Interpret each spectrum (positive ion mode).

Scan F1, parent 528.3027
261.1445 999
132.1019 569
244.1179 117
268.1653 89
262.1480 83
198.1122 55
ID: Tentative composition C24H42N5O8+. Elutes at 71 s.
Fragment ions: 132.1019 C6H14NO2+; 198.1122 C10H16NO3+; 244.1179 C11H18NO5+; 261.1445 C11H21N2O5+; 268.1653 C13H22N3O3+

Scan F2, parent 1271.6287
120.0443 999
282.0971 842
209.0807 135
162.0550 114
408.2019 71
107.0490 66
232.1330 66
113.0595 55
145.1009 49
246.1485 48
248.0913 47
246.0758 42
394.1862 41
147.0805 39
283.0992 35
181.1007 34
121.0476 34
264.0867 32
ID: Small ions: 113.0595 C6H9O2+, 107.0490 C7H7O+. Elutes at 315 s.

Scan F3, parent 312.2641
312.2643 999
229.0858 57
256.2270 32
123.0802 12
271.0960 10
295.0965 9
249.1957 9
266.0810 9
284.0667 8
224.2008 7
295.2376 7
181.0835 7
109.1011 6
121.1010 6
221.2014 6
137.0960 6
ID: Losses from the precursor: NH3 to 295.2376, C3H9NO2 to 221.2014. Small ions: 137.0960 C9H13O+, 123.0802 C8H11O+, 121.1010 C9H13+, 109.1011 C8H13+. Elutes at 327 s.

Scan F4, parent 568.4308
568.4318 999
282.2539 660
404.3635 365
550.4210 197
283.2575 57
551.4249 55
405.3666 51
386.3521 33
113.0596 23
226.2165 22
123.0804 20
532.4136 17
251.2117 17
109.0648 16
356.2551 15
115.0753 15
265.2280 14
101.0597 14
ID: Tentative composition C31H58N3O6+. Elutes at 340 s.
Fragment ions: 282.2539 C16H32N3O+; 386.3521 C25H44N3+; 404.3635 C25H46N3O+; 550.4210 C31H56N3O5+; 568.4318 precursor

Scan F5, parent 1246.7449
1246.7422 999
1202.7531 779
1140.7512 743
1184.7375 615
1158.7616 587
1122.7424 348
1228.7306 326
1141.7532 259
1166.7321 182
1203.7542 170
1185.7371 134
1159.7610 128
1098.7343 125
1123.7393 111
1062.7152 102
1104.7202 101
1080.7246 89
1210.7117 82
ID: Tentative composition C62H108N3O22+. Another ion of the same compound would help confirm this. Elutes at 355 s.
Fragment ions: 1104.7202 C61H102NO16+; 1122.7424 C60H104N3O16+; 1123.7393 C61H105NO17+•; 1140.7512 C60H106N3O17+; 1158.7616 C60H108N3O18+; 1166.7321 C61H104N3O18+; 1202.7531 C61H108N3O20+; 1228.7306 C62H106N3O21+; 1246.7422 precursor

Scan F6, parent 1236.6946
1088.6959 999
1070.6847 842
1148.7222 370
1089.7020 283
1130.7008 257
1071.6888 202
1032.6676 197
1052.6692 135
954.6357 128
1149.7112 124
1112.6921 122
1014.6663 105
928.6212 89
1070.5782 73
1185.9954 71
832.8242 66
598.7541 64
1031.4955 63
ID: [M+Na]+ of C61H103N3O21; a weak lead is Malonylniphimycin, CNC(=N)NCCCC=CCCCC(C)CC(C)C1OC(=O)C(C)C(O)C=CC(C)C(O)CC(O)C(C)C(O)CCC(C)C(O)CC2(O)OC(CC(OC(=O)CC(=O)O)CC(O)CC(O)CC(O)C=CC=CC1C)CC(OC(=O)CC(=O)O)C2O or something close to it. Another ion of the same compound would help confirm this. Elutes at 399 s.

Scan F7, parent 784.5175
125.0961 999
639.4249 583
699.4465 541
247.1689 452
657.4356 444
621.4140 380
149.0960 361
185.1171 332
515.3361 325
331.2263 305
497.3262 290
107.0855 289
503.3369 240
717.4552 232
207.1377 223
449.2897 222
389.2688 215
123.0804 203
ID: [M+NH4]+ of C42H70O12; a weak lead is COC1CC(CC2CCC(C)C(C(C)C(=O)O)O2)OC2(OC(C)(C3CCC(C)(C4OC(C5OC(O)(COC(C)=O)C(C)CC5C)CC4C)O3)CC2C)C1C or something close to it. Elutes at 512 s.
Structure candidates for C42H70O12 [M+NH4]+, most likely first: COC1CC(CC2CCC(C)C(C(C)C(=O)O)O2)OC2(OC(C)(C3CCC(C)(C4OC(C5OC(O)(COC(C)=O)C(C)CC5C)CC4C)O3)CC2C)C1C 0.15; something else 0.85
Fragment ions: 107.0855 C8H11+; 123.0804 C8H11O+; 125.0961 C8H13O+; 149.0960 C10H13O+; 185.1171 C10H17O3+; 207.1377 C13H19O2+; 247.1689 C16H23O2+; 331.2263 C21H31O3+; 389.2688 C24H37O4+; 449.2897 C26H41O6+; 503.3369 C30H47O6+; 621.4140 C39H57O6+; 639.4249 C39H59O7+; 657.4356 C39H61O8+; 699.4465 C41H63O9+; 717.4552 C41H65O10+

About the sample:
Mass spectrometer: Q Exactive
Study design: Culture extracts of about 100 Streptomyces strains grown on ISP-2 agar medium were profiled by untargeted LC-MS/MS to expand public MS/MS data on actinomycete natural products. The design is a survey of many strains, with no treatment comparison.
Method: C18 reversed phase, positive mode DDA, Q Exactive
Run type: pooled QC
Project: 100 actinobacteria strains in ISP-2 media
